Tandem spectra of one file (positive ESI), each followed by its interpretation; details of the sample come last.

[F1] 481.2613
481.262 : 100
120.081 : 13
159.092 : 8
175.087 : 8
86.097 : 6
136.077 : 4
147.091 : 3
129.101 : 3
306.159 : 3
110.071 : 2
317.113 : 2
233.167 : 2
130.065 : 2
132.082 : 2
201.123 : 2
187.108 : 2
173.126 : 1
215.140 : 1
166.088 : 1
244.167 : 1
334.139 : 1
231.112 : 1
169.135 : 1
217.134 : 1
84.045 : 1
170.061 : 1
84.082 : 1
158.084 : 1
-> Small ions: 169.135 C9H17N2O+, 159.092 C10H11N2+, 136.077 C8H10NO+, 110.071 C5H8N3+, 86.097 C5H12N+, 84.045 C4H6NO+. Possible markers: 159.092 (tryptophan immonium), 136.077 (tyrosine immonium), 110.071 (histidine immonium). Retention time: 3.9 min.

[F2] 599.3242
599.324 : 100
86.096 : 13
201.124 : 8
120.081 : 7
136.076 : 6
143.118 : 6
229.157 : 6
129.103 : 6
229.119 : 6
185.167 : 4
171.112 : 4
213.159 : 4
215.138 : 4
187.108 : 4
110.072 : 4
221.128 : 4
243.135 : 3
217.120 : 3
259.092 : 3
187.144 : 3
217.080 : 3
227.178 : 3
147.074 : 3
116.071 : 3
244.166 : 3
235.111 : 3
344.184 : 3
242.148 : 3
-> Small ions: 129.103 C6H13N2O+, 116.071 C5H10NO2+, 86.096 C5H12N+. Possible markers: 86.096 (leucine or isoleucine immonium). Retention time: 3.9 min.

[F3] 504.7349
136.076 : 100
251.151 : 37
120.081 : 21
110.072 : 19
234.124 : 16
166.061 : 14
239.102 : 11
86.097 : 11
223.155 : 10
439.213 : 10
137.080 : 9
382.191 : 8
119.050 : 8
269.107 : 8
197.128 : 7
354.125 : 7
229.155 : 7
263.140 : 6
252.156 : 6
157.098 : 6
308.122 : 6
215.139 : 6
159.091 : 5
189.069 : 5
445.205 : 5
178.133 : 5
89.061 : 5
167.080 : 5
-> Small ions: 136.076 C8H10NO+, 110.072 C5H8N3+, 86.097 C5H12N+. Possible markers: 136.076 (tyrosine immonium), 110.072 (histidine immonium). Retention time: 3.9 min.

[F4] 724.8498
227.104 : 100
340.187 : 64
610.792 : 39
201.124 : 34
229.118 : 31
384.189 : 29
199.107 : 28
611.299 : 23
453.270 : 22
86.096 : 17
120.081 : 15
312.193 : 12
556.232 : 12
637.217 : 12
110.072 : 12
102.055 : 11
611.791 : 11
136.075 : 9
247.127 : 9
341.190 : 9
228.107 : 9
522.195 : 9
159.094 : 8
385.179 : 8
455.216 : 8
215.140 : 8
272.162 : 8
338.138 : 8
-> Small ions: 102.055 C4H8NO2+, 86.096 C5H12N+. Possible markers: 86.096 (leucine or isoleucine immonium). Retention time: 4.0 min.

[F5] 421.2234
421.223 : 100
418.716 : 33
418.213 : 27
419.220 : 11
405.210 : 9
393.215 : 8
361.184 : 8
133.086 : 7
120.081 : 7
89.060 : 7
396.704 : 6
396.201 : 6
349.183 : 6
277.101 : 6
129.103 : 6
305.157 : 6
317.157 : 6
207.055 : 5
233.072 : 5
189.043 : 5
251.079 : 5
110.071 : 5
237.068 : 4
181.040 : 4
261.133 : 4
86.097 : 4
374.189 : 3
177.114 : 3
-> Small ions: 133.086 C6H13O3+, 89.060 C4H9O2+, 86.097 C5H12N+. Possible markers: 133.086 (polyethylene glycol unit), 89.060 (polyethylene glycol unit). Retention time: 4.1 min.

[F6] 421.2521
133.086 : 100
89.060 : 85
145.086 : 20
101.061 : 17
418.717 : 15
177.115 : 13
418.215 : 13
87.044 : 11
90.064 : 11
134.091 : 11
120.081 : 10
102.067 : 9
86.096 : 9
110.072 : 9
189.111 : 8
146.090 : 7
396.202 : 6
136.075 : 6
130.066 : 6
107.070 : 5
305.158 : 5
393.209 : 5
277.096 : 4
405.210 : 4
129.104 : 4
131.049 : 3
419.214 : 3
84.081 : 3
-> Small ions: 133.086 C6H13O3+, 110.072 C5H8N3+, 107.070 C4H11O3+, 101.061 C5H9O2+, 89.060 C4H9O2+, 87.044 C4H7O2+, 86.096 C5H12N+. Possible markers: 133.086 (polyethylene glycol unit), 89.060 (polyethylene glycol unit). Retention time: 4.2 min.

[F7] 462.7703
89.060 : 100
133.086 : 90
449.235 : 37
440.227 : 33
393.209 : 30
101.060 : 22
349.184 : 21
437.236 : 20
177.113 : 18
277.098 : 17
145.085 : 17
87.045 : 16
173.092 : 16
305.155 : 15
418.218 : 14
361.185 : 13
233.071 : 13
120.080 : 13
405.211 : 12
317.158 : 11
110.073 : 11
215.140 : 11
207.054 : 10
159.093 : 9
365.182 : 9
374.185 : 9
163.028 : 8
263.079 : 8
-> Small ions: 133.086 C6H13O3+, 101.060 C5H9O2+, 89.060 C4H9O2+. Possible markers: 133.086 (polyethylene glycol unit), 89.060 (polyethylene glycol unit). Retention time: 4.2 min.

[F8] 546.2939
546.293 : 100 C27H40N5O7+ (precursor)
133.086 : 56
86.097 : 36 C5H12N+
229.152 : 30
89.060 : 25
120.081 : 24
185.129 : 20 C9H17N2O2+
177.112 : 19
543.286 : 18
136.076 : 16 C8H10NO+
217.135 : 15 C13H17N2O+
201.124 : 12 C9H17N2O3+
215.140 : 11 C10H19N2O3+
187.108 : 10 C8H15N2O3+
101.060 : 10 C5H9O2+
229.117 : 9 C8H15N5O3+•
157.134 : 8 C8H17N2O+
199.181 : 8 C11H23N2O+
171.113 : 7 C8H15N2O2+
116.070 : 7 C5H10NO2+
159.089 : 7 C5H11N4O2+
466.290 : 7
233.167 : 6
228.135 : 6 C10H18N3O3+
156.076 : 6
129.103 : 6 C6H13N2O+
187.087 : 6 C11H11N2O+
104.053 : 6
-> Likely formula C27H39N5O7 ([M+H]+, ion C27H40N5O7+). A better scan would help confirm this. (p = 0.72). Retention time: 4.2 min.

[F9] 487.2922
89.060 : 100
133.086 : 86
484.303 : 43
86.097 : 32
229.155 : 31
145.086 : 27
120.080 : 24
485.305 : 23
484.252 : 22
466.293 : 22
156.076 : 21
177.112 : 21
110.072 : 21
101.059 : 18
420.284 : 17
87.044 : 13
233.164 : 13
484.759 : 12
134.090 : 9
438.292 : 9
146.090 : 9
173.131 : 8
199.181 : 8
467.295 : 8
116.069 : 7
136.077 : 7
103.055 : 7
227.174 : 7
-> Small ions: 145.086 C7H13O3+, 103.055 C8H7+, 89.060 C4H9O2+, 87.044 C4H7O2+. Possible markers: 89.060 (polyethylene glycol unit). Retention time: 4.3 min.

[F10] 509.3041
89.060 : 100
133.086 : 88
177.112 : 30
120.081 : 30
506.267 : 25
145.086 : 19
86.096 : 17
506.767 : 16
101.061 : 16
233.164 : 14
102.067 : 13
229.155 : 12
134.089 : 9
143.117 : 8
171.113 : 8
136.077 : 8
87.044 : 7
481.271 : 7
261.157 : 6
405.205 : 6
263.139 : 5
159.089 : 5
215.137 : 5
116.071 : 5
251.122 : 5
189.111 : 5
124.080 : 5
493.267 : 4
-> Small ions: 145.086 C7H13O3+, 89.060 C4H9O2+, 87.044 C4H7O2+, 86.096 C5H12N+. Possible markers: 89.060 (polyethylene glycol unit), 86.096 (leucine or isoleucine immonium). Retention time: 4.3 min.

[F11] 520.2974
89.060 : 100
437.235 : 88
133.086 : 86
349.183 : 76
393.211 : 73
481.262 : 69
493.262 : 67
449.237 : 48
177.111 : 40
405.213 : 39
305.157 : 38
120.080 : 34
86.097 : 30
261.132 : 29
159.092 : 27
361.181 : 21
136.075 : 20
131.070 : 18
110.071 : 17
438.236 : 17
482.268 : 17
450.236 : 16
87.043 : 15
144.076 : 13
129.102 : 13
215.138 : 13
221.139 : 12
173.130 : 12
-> Small ions: 159.092 C10H11N2+, 133.086 C6H13O3+, 110.071 C5H8N3+, 89.060 C4H9O2+. Possible markers: 159.092 (tryptophan immonium), 133.086 (polyethylene glycol unit), 110.071 (histidine immonium). Retention time: 4.3 min.

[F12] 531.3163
133.086 : 100
89.060 : 90
177.112 : 30
528.278 : 21
528.782 : 21
86.097 : 17 C5H12N+
145.086 : 17 C7H13O3+
101.058 : 14
437.235 : 11
134.089 : 11
159.093 : 9 C10H11N2+
116.069 : 8
90.063 : 8
529.290 : 8
187.145 : 8
136.078 : 8
199.181 : 8 C11H23N2O+
201.123 : 8 C9H17N2O3+
215.138 : 8 C8H20N2NaO3+
131.069 : 8
481.265 : 8
110.071 : 7 C5H8N3+
349.181 : 7 C23H25O3+
87.044 : 7 C4H7O2+
120.083 : 7
102.060 : 6
143.118 : 6 C7H15N2O+
525.290 : 6
-> Ion formula probably C26H44N4NaO6+. This ion alone may not settle the call. (p = 0.66). Retention time: 4.3 min.

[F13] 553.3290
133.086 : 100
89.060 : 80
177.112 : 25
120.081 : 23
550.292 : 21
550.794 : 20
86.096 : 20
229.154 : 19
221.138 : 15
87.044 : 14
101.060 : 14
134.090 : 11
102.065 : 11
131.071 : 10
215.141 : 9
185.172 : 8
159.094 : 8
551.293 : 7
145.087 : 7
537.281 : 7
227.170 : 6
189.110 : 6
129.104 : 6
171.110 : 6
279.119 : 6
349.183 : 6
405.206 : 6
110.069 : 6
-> Small ions: 145.087 C7H13O3+, 133.086 C6H13O3+, 131.071 C6H11O3+, 101.060 C5H9O2+, 89.060 C4H9O2+, 87.044 C4H7O2+, 86.096 C5H12N+. Possible markers: 133.086 (polyethylene glycol unit), 89.060 (polyethylene glycol unit), 86.096 (leucine or isoleucine immonium). Retention time: 4.4 min.

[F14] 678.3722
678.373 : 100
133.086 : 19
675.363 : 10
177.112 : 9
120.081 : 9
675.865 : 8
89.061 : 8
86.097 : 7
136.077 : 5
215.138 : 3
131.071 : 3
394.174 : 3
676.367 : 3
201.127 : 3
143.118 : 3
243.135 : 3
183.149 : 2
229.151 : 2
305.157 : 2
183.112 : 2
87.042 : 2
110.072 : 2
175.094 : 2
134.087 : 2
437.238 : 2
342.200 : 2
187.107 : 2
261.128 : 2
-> Small ions: 133.086 C6H13O3+, 131.071 C6H11O3+, 110.072 C5H8N3+, 86.097 C5H12N+. Possible markers: 133.086 (polyethylene glycol unit), 86.097 (leucine or isoleucine immonium). Retention time: 4.4 min.

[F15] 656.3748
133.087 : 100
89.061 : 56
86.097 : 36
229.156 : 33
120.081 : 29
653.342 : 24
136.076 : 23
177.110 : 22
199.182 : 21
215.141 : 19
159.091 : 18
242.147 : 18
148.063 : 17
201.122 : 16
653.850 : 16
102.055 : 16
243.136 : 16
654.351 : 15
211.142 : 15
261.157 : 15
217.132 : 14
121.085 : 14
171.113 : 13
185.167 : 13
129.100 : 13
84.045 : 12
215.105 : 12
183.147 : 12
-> Small ions: 136.076 C8H10NO+, 133.087 C6H13O3+, 102.055 C4H8NO2+, 89.061 C4H9O2+, 86.097 C5H12N+, 84.045 C4H6NO+. Possible markers: 136.076 (tyrosine immonium), 133.087 (polyethylene glycol unit), 89.061 (polyethylene glycol unit). Retention time: 4.4 min.

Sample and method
Species: Kyphosus
Instrument: maXis
Gut section: midgut 3
Extract: 50% MeOH/H2O
Material: gut digesta
Method: polar C18, ESI positive, DDA, maXis HD
Dataset: Fishgut Samples from Kona June 2019
